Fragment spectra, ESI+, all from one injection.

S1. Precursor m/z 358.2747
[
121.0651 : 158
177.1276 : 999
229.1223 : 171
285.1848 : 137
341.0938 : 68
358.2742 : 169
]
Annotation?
Likely 2,2`-Methylenebis(6-tert-butyl-p-cresol), Cc1cc(Cc2cc(C)cc(C(C)(C)C)c2O)c(O)c(C(C)(C)C)c1 (C23H32O2, [M+NH4]+). Class: Benzene and substituted derivatives. It comes off at 2.6 min.
Peak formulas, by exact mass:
  358.2742 = precursor
  285.1848 = C19H25O2+ (*c1cc(C)cc(Cc2cc(C)cc(C(C)(C)C)c2O)c1O)
  229.1223 = C15H17O2+
  177.1276 = C12H17O+ (*Cc1cc(C)cc(C(C)(C)C)c1O)
  121.0651 = C8H9O+
Structure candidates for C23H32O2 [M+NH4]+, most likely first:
  2,2`-Methylenebis(6-tert-butyl-p-cresol), Cc1cc(Cc2cc(C)cc(C(C)(C)C)c2O)c(O)c(C(C)(C)C)c1 (0.77)
  something else (0.23)

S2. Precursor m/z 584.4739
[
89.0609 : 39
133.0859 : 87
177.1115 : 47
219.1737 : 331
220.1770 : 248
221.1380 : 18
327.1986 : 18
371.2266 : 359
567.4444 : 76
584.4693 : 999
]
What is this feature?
[M+NH4]+ of C30H62O9; probably CCCCCCCCCCCCCCOCCOCCOCCOCCOCCOCCOCCOCCO or a near isomer. Class: Organooxygen compounds. It comes off at 2.4 min.
Peak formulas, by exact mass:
  584.4693 = precursor
  567.4444 = C30H63O9+ loss of NH3
  371.2266 = C16H35O9+
  221.1380 = C10H21O5+
  219.1737 = C15H23O+
  177.1115 = C8H17O4+
  133.0859 = C6H13O3+
Structure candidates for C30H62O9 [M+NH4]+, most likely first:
  CCCCCCCCCCCCCCOCCOCCOCCOCCOCCOCCOCCOCCO (0.73)
  something else (0.27)

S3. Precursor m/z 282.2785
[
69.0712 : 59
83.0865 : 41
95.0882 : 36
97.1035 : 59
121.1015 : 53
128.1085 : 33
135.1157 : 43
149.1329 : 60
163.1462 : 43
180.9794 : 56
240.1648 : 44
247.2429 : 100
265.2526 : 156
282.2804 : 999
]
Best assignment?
Probably FA 18:1 amide, C18H35NO, as [M+H]+. It comes off at 2.7 min.

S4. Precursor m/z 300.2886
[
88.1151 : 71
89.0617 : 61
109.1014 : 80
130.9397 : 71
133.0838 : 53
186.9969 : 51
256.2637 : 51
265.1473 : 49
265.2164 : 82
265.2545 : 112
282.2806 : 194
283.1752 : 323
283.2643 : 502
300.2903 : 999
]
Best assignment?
Tentatively Palmitoylethanolamide, CCCCCCCCCCCCCCCC(=O)NCCO or a related isomer (C18H37NO2, [M+H]+). It comes off at 2.3 min.
Peak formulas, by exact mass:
  300.2903 = precursor
  283.2643 = C18H35O2+ loss of NH3
  282.2806 = C18H36NO+ loss of H2O
  256.2637 = C16H34NO+ loss of C2H4O
  109.1014 = C8H13+
Structure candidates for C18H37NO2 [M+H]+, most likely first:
  Palmitoylethanolamide, CCCCCCCCCCCCCCCC(=O)NCCO (0.52)
  something else (0.48)

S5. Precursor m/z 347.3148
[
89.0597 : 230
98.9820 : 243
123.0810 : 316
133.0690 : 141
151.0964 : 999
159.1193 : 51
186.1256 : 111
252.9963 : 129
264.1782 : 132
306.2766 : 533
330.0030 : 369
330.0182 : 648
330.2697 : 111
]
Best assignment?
Ion formula probably C20H43O4+. This scan alone may not settle the call. It comes off at 2.7 min.

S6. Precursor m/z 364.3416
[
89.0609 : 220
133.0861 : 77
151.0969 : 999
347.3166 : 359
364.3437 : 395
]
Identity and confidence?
[M+NH4]+ of C20H42O4; probably 2-[2-(2-tetradecoxyethoxy)ethoxy]ethanol, CCCCCCCCCCCCCCOCCOCCOCCO or a near isomer. Class: Organooxygen compounds. It comes off at 2.7 min.
Peak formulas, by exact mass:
  364.3437 = precursor
  347.3166 = C20H43O4+ loss of NH3
  151.0969 = C6H15O4+
Structure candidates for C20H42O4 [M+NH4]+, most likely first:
  2-[2-(2-tetradecoxyethoxy)ethoxy]ethanol, CCCCCCCCCCCCCCOCCOCCOCCO (0.72)
  something else (0.28)

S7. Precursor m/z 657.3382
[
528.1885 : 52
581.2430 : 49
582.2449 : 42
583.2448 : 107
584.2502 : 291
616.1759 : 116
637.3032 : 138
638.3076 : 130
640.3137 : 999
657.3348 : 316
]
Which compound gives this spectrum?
Precursor loses NH3 to 640.3137. Formula candidates: C35H49N2O10+ 0.21. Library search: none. It comes off at 2.6 min.

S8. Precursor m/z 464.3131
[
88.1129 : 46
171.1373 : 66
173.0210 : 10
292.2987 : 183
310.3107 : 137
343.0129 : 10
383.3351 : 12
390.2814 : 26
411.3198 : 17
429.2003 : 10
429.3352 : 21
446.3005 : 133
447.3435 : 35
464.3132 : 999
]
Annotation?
Probably LPE O-18:2, C23H46NO6P, as [M+H]+. It comes off at 2.2 min.
Peak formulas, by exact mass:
  464.3132 = precursor
  446.3005 = C23H45NO5P+ loss of H2O
  310.3107 = C20H40NO+
  292.2987 = C20H38N+
  173.0210 = C3H10O6P+
  171.1373 = C10H19O2+
  88.1129 = C5H14N+

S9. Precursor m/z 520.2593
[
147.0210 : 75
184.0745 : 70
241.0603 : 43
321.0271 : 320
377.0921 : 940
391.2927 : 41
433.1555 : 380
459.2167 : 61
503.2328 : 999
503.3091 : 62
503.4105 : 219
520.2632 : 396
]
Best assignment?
Precursor loses NH3 to 503.2328. No formula scored well. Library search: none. It comes off at 2.5 min.

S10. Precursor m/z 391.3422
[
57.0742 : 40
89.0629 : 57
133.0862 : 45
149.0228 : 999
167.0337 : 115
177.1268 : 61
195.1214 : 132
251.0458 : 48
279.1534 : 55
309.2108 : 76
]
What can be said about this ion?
Ion formula C22H47O5+; adduct and structure open. This ion alone may not settle the call. It comes off at 2.5 min.

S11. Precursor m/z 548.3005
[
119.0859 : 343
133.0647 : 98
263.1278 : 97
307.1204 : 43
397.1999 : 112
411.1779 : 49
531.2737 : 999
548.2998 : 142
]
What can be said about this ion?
Ion C33H42NO6+, likely [M+NH4]+ of C33H38O6; structure open. It comes off at 2.4 min.
Peak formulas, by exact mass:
  548.2998 = precursor
  531.2737 = C33H39O6+ loss of NH3
  411.1779 = C24H27O6+
  397.1999 = C24H29O5+
  263.1278 = C15H19O4+
  133.0647 = C9H9O+
  119.0859 = C9H11+

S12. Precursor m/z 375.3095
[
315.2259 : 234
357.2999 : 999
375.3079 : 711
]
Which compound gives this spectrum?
Ion C21H43O5+, likely [M+H]+ of C21H42O5; structure open. This scan alone may not settle the call. It comes off at 2.5 min.
Peak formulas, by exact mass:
  375.3079 = precursor
  357.2999 = C21H41O4+ loss of H2O
Structure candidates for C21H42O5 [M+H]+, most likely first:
  [3-hydroxy-2,2-bis(hydroxymethyl)propyl] hexadecanoate, CCCCCCCCCCCCCCCC(=O)OCC(CO)(CO)CO (0.18)
  something else (0.82)

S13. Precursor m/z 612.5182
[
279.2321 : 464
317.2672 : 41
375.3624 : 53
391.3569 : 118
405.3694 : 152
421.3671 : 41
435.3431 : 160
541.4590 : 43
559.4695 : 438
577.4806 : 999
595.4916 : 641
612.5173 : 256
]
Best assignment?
Ion C36H70NO6+, likely [M+NH4]+ of C36H66O6; structure open. It comes off at 2.5 min.
Peak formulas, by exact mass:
  612.5173 = precursor
  595.4916 = C36H67O6+ loss of NH3
  577.4806 = C36H65O5+ loss of H2O + NH3
  559.4695 = C36H63O4+ loss of 2 H2O + NH3
  541.4590 = C36H61O3+ loss of H9NO3
  421.3671 = C27H49O3+
  391.3569 = C26H47O2+
  375.3624 = C26H47O+
  317.2672 = C18H37O4+
  279.2321 = C18H31O2+

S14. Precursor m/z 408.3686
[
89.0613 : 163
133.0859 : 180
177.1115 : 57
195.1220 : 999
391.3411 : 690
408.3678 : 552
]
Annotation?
Tentatively 2-[2-[2-(2-tetradecoxyethoxy)ethoxy]ethoxy]ethanol, CCCCCCCCCCCCCCOCCOCCOCCOCCO or a related isomer (C22H46O5, [M+NH4]+). Class: Organooxygen compounds. It comes off at 2.5 min.
Peak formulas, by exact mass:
  408.3678 = precursor
  391.3411 = C22H47O5+ loss of NH3
  195.1220 = C8H19O5+
Structure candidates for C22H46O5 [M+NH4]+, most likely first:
  2-[2-[2-(2-tetradecoxyethoxy)ethoxy]ethoxy]ethanol, CCCCCCCCCCCCCCOCCOCCOCCOCCO (0.51)
  something else (0.49)

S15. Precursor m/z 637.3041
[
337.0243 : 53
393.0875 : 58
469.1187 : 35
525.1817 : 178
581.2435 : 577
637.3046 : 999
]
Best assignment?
Ion formula probably C33H51O8P2+. This ion alone may not settle the call. It comes off at 2.5 min.
Peak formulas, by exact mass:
  637.3046 = precursor
  581.2435 = C29H43O8P2+ loss of C4H8
  525.1817 = C25H35O8P2+
  469.1187 = C21H27O8P2+
  393.0875 = C15H23O8P2+

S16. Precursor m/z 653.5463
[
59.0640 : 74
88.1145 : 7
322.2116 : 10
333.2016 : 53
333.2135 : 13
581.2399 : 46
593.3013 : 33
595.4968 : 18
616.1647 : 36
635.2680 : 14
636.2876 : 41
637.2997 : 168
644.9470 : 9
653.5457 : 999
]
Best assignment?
Ion formula C38H73N2O6+; adduct and structure open. This ion alone may not settle the call. It comes off at 2.5 min.

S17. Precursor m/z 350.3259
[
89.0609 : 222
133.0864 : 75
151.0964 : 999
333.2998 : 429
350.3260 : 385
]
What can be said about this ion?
Tentatively 2-[2-(2-tridecoxyethoxy)ethoxy]ethanol, CCCCCCCCCCCCCOCCOCCOCCO or a related isomer (C19H40O4, [M+NH4]+). Class: Organooxygen compounds. It comes off at 2.3 min.
Peak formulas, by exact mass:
  350.3260 = precursor
  333.2998 = C19H41O4+ loss of NH3
  151.0964 = C6H15O4+
Structure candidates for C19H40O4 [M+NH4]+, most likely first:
  2-[2-(2-tridecoxyethoxy)ethoxy]ethanol, CCCCCCCCCCCCCOCCOCCOCCO (0.51)
  something else (0.49)

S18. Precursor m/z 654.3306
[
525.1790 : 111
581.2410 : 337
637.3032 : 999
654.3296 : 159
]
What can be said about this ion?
Ion C33H54NO8P2+, likely [M+NH4]+ of C33H50O8P2; structure open. It comes off at 2.5 min.
Peak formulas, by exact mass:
  654.3296 = precursor
  637.3032 = C33H51O8P2+ loss of NH3
  581.2410 = C29H43O8P2+ loss of C4H11N
  525.1790 = C25H35O8P2+
Structure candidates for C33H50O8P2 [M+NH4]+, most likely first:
  CC(C)(C)c1ccc(OP2(=O)OCC3(CO2)COP(=O)(Oc2ccc(C(C)(C)C)cc2C(C)(C)C)OC3)c(C(C)(C)C)c1 (0.60)
  something else (0.40)

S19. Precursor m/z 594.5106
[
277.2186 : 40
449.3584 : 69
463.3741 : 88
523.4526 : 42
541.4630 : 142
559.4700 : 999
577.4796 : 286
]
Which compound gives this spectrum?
Ion C36H68NO5+, likely [M+NH4]+ of C36H64O5; structure open. It comes off at 2.4 min.
Peak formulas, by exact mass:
  577.4796 = C36H65O5+ loss of NH3
  559.4700 = C36H63O4+ loss of H2O + NH3
  541.4630 = C36H61O3+ loss of 2 H2O + NH3
  523.4526 = C36H59O2+ loss of H9NO3

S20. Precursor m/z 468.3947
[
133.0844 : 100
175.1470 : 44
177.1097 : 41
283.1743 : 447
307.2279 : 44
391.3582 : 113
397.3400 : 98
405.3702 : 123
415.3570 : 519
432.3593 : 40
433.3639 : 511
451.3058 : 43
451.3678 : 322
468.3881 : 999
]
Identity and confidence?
Precursor loses NH3 to 451.3678. No formula scored well. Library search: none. It comes off at 2.4 min.

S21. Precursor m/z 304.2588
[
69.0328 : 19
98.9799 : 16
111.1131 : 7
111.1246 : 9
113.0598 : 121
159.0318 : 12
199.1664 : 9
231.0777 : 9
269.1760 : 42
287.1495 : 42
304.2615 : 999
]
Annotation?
Ion formula probably C18H35NNaO+. This ion alone may not settle the call. It comes off at 2.7 min.

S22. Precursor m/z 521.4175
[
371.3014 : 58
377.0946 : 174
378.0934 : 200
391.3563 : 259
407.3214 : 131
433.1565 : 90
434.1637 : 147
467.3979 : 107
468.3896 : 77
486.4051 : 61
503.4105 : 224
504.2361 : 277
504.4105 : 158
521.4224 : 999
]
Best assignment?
Ion formula probably C32H57O5+. This scan alone may not settle the call. It comes off at 2.5 min.

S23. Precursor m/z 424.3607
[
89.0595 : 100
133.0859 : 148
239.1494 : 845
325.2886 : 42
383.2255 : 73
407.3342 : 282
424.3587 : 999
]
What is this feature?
Precursor loses NH3 to 407.3342. By mass alone: 89.0595 C4H9O2+. No formula scored well. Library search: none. It comes off at 2.5 min.

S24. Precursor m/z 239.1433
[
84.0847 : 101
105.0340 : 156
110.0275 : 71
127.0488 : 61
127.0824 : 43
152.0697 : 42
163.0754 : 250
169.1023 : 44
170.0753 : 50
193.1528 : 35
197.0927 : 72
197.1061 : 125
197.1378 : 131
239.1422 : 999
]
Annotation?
By mass alone: 169.1023 C13H13+. No formula scored well. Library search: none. It comes off at 2.5 min.

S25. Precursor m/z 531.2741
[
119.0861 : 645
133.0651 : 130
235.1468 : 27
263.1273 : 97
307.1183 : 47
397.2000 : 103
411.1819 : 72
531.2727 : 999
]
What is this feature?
Ion formula probably C33H39O6+. This ion alone may not settle the call. It comes off at 2.5 min.
Peak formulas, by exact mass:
  531.2727 = precursor
  411.1819 = C24H27O6+
  397.2000 = C24H29O5+
  307.1183 = C16H19O6+
  263.1273 = C15H19O4+
  235.1468 = C18H19+
  133.0651 = C9H9O+
  119.0861 = C9H11+

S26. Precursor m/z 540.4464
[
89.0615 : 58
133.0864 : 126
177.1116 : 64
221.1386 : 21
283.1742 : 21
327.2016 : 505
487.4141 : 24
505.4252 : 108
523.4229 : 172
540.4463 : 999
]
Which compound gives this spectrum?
Ion C28H62NO8+, likely [M+NH4]+ of C28H58O8; structure open. It comes off at 2.4 min.
Peak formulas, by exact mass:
  540.4463 = precursor
  523.4229 = C28H59O8+ loss of NH3
  327.2016 = C14H31O8+
  283.1742 = C12H27O7+
Structure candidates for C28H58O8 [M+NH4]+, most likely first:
  CCCCCCCCCCCCCCOCCOCCOCCOCCOCCOCCOCCO (0.26)
  CCCCCCCCCCCCC(C)OCCOCCOCCOCCOCCOCCOCCO (in silico) (0.06)
  something else (0.68)

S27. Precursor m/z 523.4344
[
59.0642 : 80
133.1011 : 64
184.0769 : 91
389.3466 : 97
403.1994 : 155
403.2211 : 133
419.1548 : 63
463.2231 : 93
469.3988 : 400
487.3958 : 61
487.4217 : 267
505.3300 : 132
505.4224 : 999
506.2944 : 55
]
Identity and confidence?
Ion formula probably C32H59O5+. It comes off at 2.5 min.

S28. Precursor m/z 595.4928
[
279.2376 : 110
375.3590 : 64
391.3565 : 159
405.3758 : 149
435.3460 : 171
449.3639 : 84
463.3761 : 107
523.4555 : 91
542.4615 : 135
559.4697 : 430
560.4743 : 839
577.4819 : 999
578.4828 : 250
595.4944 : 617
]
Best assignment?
Ion formula probably C36H67O6+. This scan alone may not settle the call. It comes off at 2.4 min.
Peak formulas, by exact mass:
  595.4944 = precursor
  577.4819 = C36H65O5+ loss of H2O
  559.4697 = C36H63O4+ loss of 2 H2O
  463.3761 = C29H51O4+
  449.3639 = C28H49O4+
  435.3460 = C27H47O4+
  391.3565 = C26H47O2+

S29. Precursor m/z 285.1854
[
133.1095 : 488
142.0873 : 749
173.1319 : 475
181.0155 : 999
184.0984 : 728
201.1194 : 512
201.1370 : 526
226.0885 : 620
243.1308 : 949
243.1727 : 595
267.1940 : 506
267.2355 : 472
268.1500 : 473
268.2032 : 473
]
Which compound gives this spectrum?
Ion formula probably C19H25O2+. This scan alone may not settle the call. It comes off at 2.6 min.

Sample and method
Source: Homo sapiens
Study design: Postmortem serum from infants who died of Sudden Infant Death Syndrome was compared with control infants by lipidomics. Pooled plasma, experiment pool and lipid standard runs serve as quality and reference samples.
Material: postmortem serum
Method: positive mode
Clinical group: control (non-SIDS death)
Data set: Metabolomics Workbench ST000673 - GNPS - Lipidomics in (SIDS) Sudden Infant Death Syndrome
